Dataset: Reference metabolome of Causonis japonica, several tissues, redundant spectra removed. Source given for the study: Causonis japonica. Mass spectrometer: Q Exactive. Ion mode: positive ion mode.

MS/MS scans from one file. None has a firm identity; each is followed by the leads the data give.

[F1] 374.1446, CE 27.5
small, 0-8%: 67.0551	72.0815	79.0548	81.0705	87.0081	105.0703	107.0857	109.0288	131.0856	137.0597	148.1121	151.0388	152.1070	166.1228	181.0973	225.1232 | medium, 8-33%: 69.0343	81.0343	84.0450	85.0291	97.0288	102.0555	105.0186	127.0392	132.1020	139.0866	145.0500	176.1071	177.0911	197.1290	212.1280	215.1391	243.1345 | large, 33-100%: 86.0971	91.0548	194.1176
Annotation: By mass alone: 145.0500 C6H9O4+, 139.0866 C7H11N2O+, 132.1020 C6H14NO2+, 127.0392 C6H7O3+, 109.0288 C6H5O2+, 107.0857 C8H11+, 105.0186 C3H5O4+, 102.0555 C4H8NO2+, 97.0288 C5H5O2+, 91.0548 C7H7+, 87.0081 C3H3O3+, 86.0971 C5H12N+, 85.0291 C4H5O2+, 84.0450 C4H6NO+, 81.0343 C5H5O+, 69.0343 C4H5O+. Often a marker: 91.0548 (benzyl or tropylium), 86.0971 (leucine or isoleucine immonium), 84.0450 (glutamate or glutamine fragment); isomers are possible.

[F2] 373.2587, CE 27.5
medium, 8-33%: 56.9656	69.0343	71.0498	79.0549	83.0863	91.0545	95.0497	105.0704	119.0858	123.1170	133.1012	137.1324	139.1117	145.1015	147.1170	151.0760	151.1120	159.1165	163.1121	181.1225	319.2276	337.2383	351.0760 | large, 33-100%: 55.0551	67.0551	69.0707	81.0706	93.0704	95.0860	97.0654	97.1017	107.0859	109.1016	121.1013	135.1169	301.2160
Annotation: Neutral losses: 2 H2O to 337.2383, 3 H2O to 319.2276. By mass alone: 163.1121 C11H15O+, 151.1120 C10H15O+, 151.0760 C9H11O2+, 147.1170 C11H15+, 145.1015 C11H13+, 137.1324 C10H17+, 135.1169 C10H15+, 133.1012 C10H13+, 123.1170 C9H15+, 121.1013 C9H13+, 119.0858 C9H11+, 109.1016 C8H13+, 107.0859 C8H11+, 105.0704 C8H9+, 97.1017 C7H13+, 97.0654 C6H9O+, 95.0860 C7H11+, 95.0497 C6H7O+, 93.0704 C7H9+, 91.0545 C7H7+, 83.0863 C6H11+, 81.0706 C6H9+, 79.0549 C6H7+, 71.0498 C4H7O+, 69.0343 C4H5O+. Often a marker: 91.0545 (benzyl or tropylium); isomers are possible.

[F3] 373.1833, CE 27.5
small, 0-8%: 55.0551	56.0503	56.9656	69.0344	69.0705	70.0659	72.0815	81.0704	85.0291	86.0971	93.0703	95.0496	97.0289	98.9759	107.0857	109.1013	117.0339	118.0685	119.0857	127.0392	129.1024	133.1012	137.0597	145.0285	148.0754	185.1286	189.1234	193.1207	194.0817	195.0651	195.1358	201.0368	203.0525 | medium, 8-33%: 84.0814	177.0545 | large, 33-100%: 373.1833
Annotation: Tentative formulas, best first: C14H25N6O6+ (score 0.23, explains 96%). Neutral losses: C6H12O6 to 193.1207. By mass alone: 133.1012 C10H13+, 129.1024 C6H13N2O+, 127.0392 C6H7O3+, 119.0857 C9H11+, 109.1013 C8H13+, 107.0857 C8H11+, 97.0289 C5H5O2+, 95.0496 C6H7O+, 93.0703 C7H9+, 86.0971 C5H12N+, 85.0291 C4H5O2+, 84.0814 C5H10N+, 81.0704 C6H9+, 72.0815 C4H10N+, 70.0659 C4H8N+, 69.0705 C5H9+. Often a marker: 86.0971 (leucine or isoleucine immonium), 84.0814 (lysine or pipecolate immonium), 70.0659 (proline immonium); isomers are possible.

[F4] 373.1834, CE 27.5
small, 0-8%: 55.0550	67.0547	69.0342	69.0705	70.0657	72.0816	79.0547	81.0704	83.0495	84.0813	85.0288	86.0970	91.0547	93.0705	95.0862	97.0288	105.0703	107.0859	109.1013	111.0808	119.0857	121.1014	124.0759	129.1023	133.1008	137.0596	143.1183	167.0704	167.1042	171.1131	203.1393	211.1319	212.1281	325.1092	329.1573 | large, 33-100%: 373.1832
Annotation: Tentative formulas, best first: C14H25N6O6+ (score 0.26, explains 100%). Neutral losses: C6H10O5 to 211.1319. By mass alone: 171.1131 C8H15N2O2+, 143.1183 C7H15N2O+, 129.1023 C6H13N2O+, 124.0759 C7H10NO+, 121.1014 C9H13+, 119.0857 C9H11+, 111.0808 C7H11O+, 109.1013 C8H13+, 107.0859 C8H11+, 105.0703 C8H9+, 97.0288 C5H5O2+, 95.0862 C7H11+, 93.0705 C7H9+, 91.0547 C7H7+, 86.0970 C5H12N+, 85.0288 C4H5O2+, 84.0813 C5H10N+, 83.0495 C5H7O+, 81.0704 C6H9+, 79.0547 C6H7+, 72.0816 C4H10N+, 70.0657 C4H8N+, 69.0705 C5H9+, 69.0342 C4H5O+, 67.0547 C5H7+, 55.0550 C4H7+. Often a marker: 86.0970 (leucine or isoleucine immonium), 84.0813 (lysine or pipecolate immonium), 70.0657 (proline immonium); isomers are possible.

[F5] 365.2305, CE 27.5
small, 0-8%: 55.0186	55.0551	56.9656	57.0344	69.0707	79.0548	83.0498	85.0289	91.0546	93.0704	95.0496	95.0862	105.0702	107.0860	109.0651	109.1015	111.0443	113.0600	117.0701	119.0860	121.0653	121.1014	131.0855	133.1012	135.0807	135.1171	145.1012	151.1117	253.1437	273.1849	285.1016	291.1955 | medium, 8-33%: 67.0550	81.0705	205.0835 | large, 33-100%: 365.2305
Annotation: By mass alone: 145.1012 C11H13+, 135.1171 C10H15+, 135.0807 C9H11O+, 133.1012 C10H13+, 131.0855 C10H11+, 121.1014 C9H13+, 121.0653 C8H9O+, 119.0860 C9H11+, 117.0701 C9H9+, 113.0600 C6H9O2+, 111.0443 C6H7O2+, 109.1015 C8H13+, 109.0651 C7H9O+, 107.0860 C8H11+, 105.0702 C8H9+, 95.0862 C7H11+, 95.0496 C6H7O+, 93.0704 C7H9+, 91.0546 C7H7+, 85.0289 C4H5O2+, 83.0498 C5H7O+, 81.0705 C6H9+, 79.0548 C6H7+, 69.0707 C5H9+, 67.0550 C5H7+, 55.0186 C3H3O+. Often a marker: 91.0546 (benzyl or tropylium); isomers are possible.

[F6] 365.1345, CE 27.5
small, 0-8%: 60.0452 [C2H6NO+]	67.0550 [C5H7+]	72.0816 [C4H10N+]	81.0706 [C6H9+]	95.0862 [C7H11+]	122.0605 [C7H8NO+]	148.0756 [C9H10NO+]	166.0502 [C8H8NO3+]	175.0870 [C10H11N2O+]	176.0707 [C10H10NO2+]	189.1029 [C11H13N2O+]	199.0871 [C12H11N2O+]	200.0712 [C12H10NO2+]	213.1029 [C13H13N2O+]	228.0655 [C13H10NO3+]	235.1076 [C12H15N2O3+]	242.0814 [C14H12NO3+]	269.0916 [C15H13N2O3+ loss of C2H8O4]	273.0874 [C14H13N2O4+ loss of C3H8O3]	291.0974 [C14H15N2O5+ loss of C3H6O2]	306.1177 | medium, 8-33%: 203.0818 [C11H11N2O2+]	217.0979 [C12H13N2O2+]	227.0818 [C13H11N2O2+]	241.0972 [C14H13N2O2+]	259.1075 [C14H15N2O3+]	263.1026 [C13H15N2O4+]	287.1026 [C15H15N2O4+ loss of C2H6O3]	323.1236 [C15H19N2O6+ loss of C2H2O]	333.1082 [C16H17N2O6+ loss of CH4O] | large, 33-100%: 245.0924 [C13H13N2O3+]	305.1132 [C15H17N2O5+ loss of C2H4O2]	365.1345 [C17H21N2O7+ (precursor)]
Annotation: C17H21N2O7+; most likely C17H20N2O7 as [M+H]+. No structure assigned.

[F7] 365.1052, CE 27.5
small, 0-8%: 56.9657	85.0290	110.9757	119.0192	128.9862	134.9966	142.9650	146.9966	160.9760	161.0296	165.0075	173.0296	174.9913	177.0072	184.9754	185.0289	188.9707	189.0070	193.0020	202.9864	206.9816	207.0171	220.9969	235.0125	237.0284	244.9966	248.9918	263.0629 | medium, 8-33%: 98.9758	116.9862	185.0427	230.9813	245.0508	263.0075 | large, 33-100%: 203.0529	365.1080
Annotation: C12H22NaO11+; most likely C12H22O11 as [M+Na]+. No structure assigned.

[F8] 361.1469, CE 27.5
small, 0-8%: 199.0947 [C8H16NaO4+]	301.1263 [C12H22NaO7+ loss of C2H4O2] | large, 33-100%: 361.1470 [C14H26NaO9+ (precursor)]
Annotation: The ion is C14H26NaO9+.
